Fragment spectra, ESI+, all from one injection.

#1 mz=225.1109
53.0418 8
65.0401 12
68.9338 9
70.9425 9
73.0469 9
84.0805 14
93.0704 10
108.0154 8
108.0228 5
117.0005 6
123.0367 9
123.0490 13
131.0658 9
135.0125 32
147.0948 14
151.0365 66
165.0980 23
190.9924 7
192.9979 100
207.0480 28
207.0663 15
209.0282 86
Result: Fragments with one fitting formula: 93.0704 C7H9+, 84.0805 C5H10N+. No confident formula. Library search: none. tR 8.8 min.

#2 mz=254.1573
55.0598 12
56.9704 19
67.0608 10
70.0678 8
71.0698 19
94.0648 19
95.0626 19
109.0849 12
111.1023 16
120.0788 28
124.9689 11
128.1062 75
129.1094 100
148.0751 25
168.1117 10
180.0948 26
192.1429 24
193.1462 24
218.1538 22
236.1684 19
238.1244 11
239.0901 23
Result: Best ion formula, uncertain: C13H21N2O3+. The selected precursor is its M+1 isotope peak. tR 8.8 min.

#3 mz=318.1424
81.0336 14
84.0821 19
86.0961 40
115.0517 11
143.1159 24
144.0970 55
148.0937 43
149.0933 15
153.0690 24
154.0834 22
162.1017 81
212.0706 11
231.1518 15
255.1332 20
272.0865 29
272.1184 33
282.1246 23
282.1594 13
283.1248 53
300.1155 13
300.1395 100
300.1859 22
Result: Fragments with one fitting formula: 86.0961 C5H12N+, 84.0821 C5H10N+. Often a marker: 86.0961 (leucine or isoleucine immonium), 84.0821 (lysine or pipecolate immonium); isomers are possible. No confident formula. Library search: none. tR 8.8 min.

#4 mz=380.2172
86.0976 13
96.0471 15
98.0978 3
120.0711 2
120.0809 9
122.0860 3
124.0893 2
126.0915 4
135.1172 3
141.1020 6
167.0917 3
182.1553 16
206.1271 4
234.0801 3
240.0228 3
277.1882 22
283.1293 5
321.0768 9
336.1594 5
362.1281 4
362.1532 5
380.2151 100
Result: Fragments with one fitting formula: 135.1172 C10H15+, 120.0809 C8H10N+, 98.0978 C6H12N+, 86.0976 C5H12N+. Often a marker: 120.0809 (phenylalanine immonium), 86.0976 (leucine or isoleucine immonium); isomers are possible. No confident formula. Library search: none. tR 8.8 min.

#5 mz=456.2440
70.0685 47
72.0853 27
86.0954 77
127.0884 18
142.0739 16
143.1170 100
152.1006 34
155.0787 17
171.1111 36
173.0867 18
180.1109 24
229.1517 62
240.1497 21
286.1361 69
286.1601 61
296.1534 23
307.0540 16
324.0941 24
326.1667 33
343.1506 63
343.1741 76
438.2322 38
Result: Best ion formula, uncertain: C20H34N5O7+. The call may need more than this one scan. Confidence 0.66. tR 8.8 min.
Assigned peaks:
  240.1497 C15H18N3+
  286.1361 C7H20N5O7+
  286.1601 C9H24N3O7+
  296.1534 C18H20N2O2+•
  324.0941 C14H16N2O7+•
  326.1667 C10H24N5O7+
  343.1506 C15H23N2O7+

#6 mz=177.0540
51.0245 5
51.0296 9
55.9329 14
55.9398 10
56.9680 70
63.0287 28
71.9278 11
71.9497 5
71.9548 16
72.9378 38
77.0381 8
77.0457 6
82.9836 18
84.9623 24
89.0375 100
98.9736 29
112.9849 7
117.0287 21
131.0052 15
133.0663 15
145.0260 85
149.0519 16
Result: Best ion formula, uncertain: C10H9O3+. Some main peaks are unassigned, so the spectrum may be mixed. tR 8.8 min.

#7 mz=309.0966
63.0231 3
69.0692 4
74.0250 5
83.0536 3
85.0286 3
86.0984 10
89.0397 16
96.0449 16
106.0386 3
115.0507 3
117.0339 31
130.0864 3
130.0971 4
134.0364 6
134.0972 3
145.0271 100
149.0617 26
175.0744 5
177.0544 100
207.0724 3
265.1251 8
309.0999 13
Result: C15H17O7+; most likely C15H16O7 as [M+H]+. No structure assigned. Class: Cinnamic acids and derivatives. A better scan would help confirm this. Confidence 0.82. tR 8.8 min.
Assigned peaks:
  69.0692 C5H9+
  89.0397 C7H5+
  117.0339 C8H5O+
  177.0544 C10H9O3+
  309.0999 C15H17O7+ precursor

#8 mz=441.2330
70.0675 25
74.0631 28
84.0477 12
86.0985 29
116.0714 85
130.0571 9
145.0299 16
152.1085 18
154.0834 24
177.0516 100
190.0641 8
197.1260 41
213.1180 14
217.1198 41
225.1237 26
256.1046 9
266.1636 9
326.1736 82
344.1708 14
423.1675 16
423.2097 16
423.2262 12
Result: Best ion formula, uncertain: C20H33N4O7+. Confidence 0.57. tR 8.8 min.
Assigned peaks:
  116.0714 C5H10NO2+
  145.0299 C9H5O2+
  152.1085 C9H14NO+
  154.0834 C3H12N3O4+
  177.0516 C5H9N2O5+
  197.1260 C5H17N4O4+
  217.1198 C9H17N2O4+
  225.1237 C11H17N2O3+
  344.1708 C16H26NO7+ (C4H7N3 lost)
  423.2262 C20H31N4O6+ (H2O lost)

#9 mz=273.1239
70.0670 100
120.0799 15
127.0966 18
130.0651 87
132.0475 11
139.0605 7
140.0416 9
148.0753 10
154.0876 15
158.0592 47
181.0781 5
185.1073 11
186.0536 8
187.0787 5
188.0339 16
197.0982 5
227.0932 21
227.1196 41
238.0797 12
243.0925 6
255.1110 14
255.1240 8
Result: Best ion formula, uncertain: C15H17N2O3+. Another ion of the same compound would help confirm this. Confidence 0.72. tR 8.8 min.
Assigned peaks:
  120.0799 C8H10N+
  130.0651 C9H8N+
  148.0753 C9H10NO+
  154.0876 C8H12NO2+
  185.1073 C12H13N2+ (C3H4O3 lost)
  188.0339 C10H6NO3+ (C5H11N lost)
  227.0932 C14H13NO2+•
  227.1196 C14H15N2O+ (CH2O2 lost)

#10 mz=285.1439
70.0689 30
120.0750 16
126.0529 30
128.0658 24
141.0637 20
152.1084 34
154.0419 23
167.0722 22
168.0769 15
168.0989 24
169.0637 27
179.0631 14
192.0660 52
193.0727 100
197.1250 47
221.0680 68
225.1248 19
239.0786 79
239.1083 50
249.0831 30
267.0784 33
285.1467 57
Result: Best ion formula, uncertain: C13H21N2O5+. Another ion of the same compound would help confirm this. Confidence 0.54. tR 8.8 min.
Assigned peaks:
  152.1084 C9H14NO+
  154.0419 C11H6O+•
  167.0722 C12H9N+•
  192.0660 C10H10NO3+ (C3H11NO2 lost)
  193.0727 C10H11NO3+•
  221.0680 C11H11NO4+•
  225.1248 C11H17N2O3+ (C2H4O2 lost)
  239.0786 C11H13NO5+•
  285.1467 C13H21N2O5+ precursor

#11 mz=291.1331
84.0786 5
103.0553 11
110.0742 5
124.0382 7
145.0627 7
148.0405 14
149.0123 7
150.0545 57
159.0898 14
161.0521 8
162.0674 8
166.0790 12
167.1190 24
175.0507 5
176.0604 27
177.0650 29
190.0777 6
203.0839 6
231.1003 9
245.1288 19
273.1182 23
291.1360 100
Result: C15H19N2O4+; most likely C15H18N2O4 as [M+H]+. No structure assigned. Confidence 0.83. tR 8.8 min.
Assigned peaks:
  103.0553 C8H7+
  148.0405 C8H6NO2+
  150.0545 C8H8NO2+
  162.0674 C10H10O2+•
  166.0790 C13H10+•
  167.1190 C9H15N2O+
  175.0507 C9H7N2O2+
  245.1288 C14H17N2O2+ (CH2O2 lost)
  291.1360 C15H19N2O4+ precursor

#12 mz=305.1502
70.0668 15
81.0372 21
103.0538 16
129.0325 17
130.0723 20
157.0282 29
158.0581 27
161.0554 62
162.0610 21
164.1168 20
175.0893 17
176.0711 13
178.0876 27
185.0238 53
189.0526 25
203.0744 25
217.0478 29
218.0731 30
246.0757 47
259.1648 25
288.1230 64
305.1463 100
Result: Ranked ion formulas (unconfirmed): C16H21N2O4+ 0.59. Under C16H21N2O4+: fragments: 288.1230 C16H18NO4+, 246.0757 C13H12NO4+, 178.0876 C10H12NO2+, 176.0711 C10H10NO2+, 161.0554 C5H9N2O4+, 103.0538 C8H7+. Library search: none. tR 8.8 min.

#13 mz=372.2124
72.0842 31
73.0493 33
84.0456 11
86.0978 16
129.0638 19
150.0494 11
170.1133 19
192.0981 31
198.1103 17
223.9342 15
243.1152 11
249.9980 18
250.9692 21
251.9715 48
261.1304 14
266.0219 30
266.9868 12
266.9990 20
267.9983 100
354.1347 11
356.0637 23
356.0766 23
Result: Fragments with one fitting formula: 86.0978 C5H12N+, 84.0456 C4H6NO+. Often a marker: 86.0978 (leucine or isoleucine immonium); isomers are possible. No confident formula. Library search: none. tR 8.8 min.

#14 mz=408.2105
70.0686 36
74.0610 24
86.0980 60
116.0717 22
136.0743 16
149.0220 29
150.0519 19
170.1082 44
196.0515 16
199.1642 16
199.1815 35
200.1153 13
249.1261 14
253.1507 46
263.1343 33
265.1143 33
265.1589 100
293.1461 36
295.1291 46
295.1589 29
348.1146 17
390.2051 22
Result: C18H31N3NaO6+; most likely C18H31N3O6 as [M+Na]+. No structure assigned. Class: Carboxylic acids and derivatives. Another ion of the same compound would help confirm this. Confidence 0.77. tR 8.8 min.
Assigned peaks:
  74.0610 C3H8NO+
  116.0717 C5H10NO2+
  136.0743 C6H11NNaO+
  149.0220 C6H6NaO3+
  196.0515 C11H6N3O+
  199.1815 C11H23N2O+
  200.1153 C10H15N3Na+
  265.1589 C17H19N3+•
  293.1461 C13H22N2NaO4+

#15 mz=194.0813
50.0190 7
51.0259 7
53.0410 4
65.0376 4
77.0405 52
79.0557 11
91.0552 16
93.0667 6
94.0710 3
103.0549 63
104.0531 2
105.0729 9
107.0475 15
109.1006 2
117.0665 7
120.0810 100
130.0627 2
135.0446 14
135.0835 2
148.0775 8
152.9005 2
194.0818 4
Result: Best ion formula, uncertain: C10H12NO3+. The call may need more than this one scan. Confidence 0.74. tR 8.9 min.
Assigned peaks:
  65.0376 C5H5+
  91.0552 C7H7+
  103.0549 C8H7+ (C2H5NO3 lost)
  120.0810 C8H10N+ (C2H2O3 lost)
  135.0446 C8H7O2+ (C2H5NO lost)
  194.0818 C10H12NO3+ precursor
Structure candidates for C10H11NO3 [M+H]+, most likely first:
  N-Formyl-phenylalanine, O=CNC(Cc1ccccc1)C(=O)O 42%
  something else 58%

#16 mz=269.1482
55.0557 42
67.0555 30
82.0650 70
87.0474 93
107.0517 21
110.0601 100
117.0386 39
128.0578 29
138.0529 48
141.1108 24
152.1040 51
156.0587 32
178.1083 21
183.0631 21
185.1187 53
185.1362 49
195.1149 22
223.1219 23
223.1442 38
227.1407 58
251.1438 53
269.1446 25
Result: Best ion formula, uncertain: C13H21N2O4+. tR 8.9 min.

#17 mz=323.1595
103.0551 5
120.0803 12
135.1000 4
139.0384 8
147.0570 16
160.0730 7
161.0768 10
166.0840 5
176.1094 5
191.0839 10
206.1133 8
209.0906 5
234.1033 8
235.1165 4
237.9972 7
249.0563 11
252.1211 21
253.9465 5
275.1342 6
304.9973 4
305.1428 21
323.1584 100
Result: Neutral losses: C8H13NO5 to 120.0803. Fragments with one fitting formula: 103.0551 C8H7+. No confident formula. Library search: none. tR 8.9 min.

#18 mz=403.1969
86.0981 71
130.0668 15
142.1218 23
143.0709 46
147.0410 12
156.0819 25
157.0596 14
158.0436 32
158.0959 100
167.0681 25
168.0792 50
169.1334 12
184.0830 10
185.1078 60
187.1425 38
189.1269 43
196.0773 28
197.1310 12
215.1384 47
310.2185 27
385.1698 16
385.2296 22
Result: Fragments with one fitting formula: 156.0819 C11H10N+. No confident formula. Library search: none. tR 8.9 min.

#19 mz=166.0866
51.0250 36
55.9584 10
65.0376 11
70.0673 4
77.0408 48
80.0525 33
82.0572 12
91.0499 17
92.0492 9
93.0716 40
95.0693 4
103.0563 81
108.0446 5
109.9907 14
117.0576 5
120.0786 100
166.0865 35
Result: Best ion formula, uncertain: C9H12NO2+. Possibly formed in the source. Some main peaks are unassigned, so the spectrum may be mixed. tR 8.9 min.

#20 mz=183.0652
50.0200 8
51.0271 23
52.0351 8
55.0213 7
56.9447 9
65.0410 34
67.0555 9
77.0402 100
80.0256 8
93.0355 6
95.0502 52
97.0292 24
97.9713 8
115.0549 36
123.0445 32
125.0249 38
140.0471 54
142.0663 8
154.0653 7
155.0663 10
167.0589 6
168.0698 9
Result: Ion formula C9H11O4+; adduct and structure open. tR 8.9 min.

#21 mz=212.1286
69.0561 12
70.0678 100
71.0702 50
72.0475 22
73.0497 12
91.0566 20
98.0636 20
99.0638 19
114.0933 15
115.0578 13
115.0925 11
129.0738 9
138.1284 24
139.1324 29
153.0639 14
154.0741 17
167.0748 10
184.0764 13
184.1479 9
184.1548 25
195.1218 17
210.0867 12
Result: Neutral losses: C2H2O3 to 138.1284. Fragments with one fitting formula: 138.1284 C9H16N+. No confident formula. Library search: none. tR 8.9 min.

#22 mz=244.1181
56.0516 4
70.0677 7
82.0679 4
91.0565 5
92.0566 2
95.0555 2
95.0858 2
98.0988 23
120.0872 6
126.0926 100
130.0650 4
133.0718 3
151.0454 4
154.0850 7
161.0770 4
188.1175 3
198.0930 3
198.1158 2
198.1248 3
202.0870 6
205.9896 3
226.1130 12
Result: Fragments with one fitting formula: 126.0926 C7H12NO+. Ranked ion formulas (unconfirmed): C11H18NO5+ 0.33. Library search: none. tR 8.9 min.

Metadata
Source given for the study: vinegar
MS platform: Agilent 5977B,  TripleTOF5600
This injection: material: commercial vinegar
Data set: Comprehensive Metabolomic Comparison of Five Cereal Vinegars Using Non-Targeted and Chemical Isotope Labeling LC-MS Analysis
